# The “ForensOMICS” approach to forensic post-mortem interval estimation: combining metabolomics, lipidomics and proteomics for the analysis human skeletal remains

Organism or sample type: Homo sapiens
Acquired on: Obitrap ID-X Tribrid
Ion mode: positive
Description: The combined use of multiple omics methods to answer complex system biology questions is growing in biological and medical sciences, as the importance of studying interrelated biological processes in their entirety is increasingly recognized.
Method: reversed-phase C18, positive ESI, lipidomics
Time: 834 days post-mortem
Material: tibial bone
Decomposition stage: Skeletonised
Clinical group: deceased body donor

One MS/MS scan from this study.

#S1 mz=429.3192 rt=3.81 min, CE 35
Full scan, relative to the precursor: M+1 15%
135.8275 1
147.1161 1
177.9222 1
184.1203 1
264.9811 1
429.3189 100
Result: Best ion formula, uncertain: C22H46NaO6+. Another ion of the same compound would help confirm this.
